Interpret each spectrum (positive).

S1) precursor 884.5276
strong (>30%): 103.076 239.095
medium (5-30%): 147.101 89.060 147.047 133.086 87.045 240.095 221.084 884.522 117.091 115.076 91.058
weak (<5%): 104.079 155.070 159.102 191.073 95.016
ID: Low-mass fragments fit 89.060 C4H9O2+, 87.045 C4H7O2+. Commonly read as 89.060 (polyethylene glycol unit), though other structures fit. Retention 7.4 min.

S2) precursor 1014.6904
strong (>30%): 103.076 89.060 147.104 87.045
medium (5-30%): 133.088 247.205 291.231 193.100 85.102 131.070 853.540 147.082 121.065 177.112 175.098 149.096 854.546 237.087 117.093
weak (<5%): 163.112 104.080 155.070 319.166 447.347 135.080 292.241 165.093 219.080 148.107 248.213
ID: Low-mass fragments fit 117.093 C6H13O2+, 89.060 C4H9O2+, 87.045 C4H7O2+, 85.102 C6H13+. Commonly read as 89.060 (polyethylene glycol unit), though other structures fit. Retention 7.4 min.

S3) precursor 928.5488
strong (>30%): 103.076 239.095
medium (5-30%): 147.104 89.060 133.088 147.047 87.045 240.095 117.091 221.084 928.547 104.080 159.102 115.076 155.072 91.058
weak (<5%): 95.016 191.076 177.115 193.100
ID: Low-mass fragments fit 89.060 C4H9O2+, 87.045 C4H7O2+. Commonly read as 89.060 (polyethylene glycol unit), though other structures fit. Retention 7.3 min.

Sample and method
Source: Homo sapiens
Mass spectrometer: Q Exactive
Study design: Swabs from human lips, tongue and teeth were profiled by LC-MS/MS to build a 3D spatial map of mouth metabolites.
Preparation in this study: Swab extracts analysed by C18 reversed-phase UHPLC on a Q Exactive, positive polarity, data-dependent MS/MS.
Material: mouth swab
Method: C18 RP-UHPLC, Q Exactive, positive mode
Project: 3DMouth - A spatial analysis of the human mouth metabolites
